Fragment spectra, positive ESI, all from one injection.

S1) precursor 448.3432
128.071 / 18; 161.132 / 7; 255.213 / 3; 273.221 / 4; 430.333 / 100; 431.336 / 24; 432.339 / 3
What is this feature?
Composition C27H46NO4+; not identified further. RT = 2.9 min

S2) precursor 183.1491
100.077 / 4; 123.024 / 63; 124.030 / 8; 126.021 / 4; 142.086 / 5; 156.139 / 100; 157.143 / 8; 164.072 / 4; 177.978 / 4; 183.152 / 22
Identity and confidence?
C10H19N2O+; most likely C10H18N2O as [M+H]+. No structure assigned. A better scan would help confirm this. (p = 0.92). RT = 2.8 min.
Annotated peaks: 156.139 C9H18NO+ loss of HCN

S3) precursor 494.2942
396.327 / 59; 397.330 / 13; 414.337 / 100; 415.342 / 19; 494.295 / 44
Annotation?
Composition C27H44NO5S+; not identified further. RT = 2.9 min

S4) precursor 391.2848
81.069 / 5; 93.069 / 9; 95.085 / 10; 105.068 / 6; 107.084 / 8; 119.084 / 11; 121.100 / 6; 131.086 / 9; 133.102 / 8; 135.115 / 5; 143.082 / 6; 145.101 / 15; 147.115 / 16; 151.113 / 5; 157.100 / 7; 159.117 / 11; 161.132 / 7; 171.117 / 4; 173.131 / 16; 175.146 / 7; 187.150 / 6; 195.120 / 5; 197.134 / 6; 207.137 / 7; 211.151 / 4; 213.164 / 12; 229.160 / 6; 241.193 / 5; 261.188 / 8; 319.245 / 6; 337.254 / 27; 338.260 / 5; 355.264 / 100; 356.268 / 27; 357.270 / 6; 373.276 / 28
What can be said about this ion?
Composition C24H39O4+; not identified further. A better scan would help confirm this. RT = 2.9 min

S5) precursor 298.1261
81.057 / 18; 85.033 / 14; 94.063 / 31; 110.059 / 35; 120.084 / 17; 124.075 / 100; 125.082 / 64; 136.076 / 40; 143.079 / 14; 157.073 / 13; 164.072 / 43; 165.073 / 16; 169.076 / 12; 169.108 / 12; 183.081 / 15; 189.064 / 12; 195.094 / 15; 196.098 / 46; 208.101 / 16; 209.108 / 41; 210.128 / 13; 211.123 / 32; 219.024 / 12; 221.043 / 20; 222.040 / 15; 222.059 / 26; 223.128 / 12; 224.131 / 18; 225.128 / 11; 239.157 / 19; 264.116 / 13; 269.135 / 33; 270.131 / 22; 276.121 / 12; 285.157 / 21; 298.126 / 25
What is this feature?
Ion formula probably C18H20NOS+. Much of the strong signal is not assigned to this ion. RT = 2.9 min

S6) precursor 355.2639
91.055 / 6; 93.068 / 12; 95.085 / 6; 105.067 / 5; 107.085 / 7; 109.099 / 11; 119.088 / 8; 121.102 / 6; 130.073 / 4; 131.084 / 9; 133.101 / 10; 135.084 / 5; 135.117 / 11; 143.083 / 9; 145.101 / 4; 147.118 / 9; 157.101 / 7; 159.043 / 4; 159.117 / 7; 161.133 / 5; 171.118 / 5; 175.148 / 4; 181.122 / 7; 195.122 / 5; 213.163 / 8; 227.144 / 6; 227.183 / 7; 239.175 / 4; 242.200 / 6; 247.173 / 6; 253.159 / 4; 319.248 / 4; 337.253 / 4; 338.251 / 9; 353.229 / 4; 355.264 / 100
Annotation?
Composition C24H35O2+; not identified further. RT = 2.9 min

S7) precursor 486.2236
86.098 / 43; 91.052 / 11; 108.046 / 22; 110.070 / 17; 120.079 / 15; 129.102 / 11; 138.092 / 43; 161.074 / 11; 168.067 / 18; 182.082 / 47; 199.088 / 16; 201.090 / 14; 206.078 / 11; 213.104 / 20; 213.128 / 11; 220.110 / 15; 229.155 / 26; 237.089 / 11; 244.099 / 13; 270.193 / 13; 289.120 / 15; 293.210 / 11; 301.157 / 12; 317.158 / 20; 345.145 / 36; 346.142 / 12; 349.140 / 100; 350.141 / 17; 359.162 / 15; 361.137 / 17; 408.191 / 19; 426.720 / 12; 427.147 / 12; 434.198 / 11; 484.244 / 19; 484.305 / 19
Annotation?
Mass differences fit C3H9N to 427.147. By mass alone: 129.102 C6H13N2O+. RT = 2.8 min

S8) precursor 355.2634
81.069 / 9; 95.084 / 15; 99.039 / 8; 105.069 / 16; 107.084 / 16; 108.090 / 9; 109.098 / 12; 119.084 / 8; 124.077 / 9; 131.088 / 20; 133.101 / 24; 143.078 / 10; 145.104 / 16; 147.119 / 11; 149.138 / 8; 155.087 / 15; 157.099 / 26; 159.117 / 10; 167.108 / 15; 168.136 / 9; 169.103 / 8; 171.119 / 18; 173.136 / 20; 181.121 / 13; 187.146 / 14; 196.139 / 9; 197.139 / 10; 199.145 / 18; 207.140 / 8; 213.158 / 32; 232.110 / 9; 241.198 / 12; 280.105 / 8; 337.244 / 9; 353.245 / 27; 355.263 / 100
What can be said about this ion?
Composition C24H35O2+; not identified further. RT = 3.0 min

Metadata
Species: Homo sapiens
Mass spectrometer: maXis
Extract: methanol-water (1:1)
Method: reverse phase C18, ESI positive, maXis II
Clinical group: healthy
Material: feces
Data set: twin study
Tags: fecal, NAFLD, twins
Accession: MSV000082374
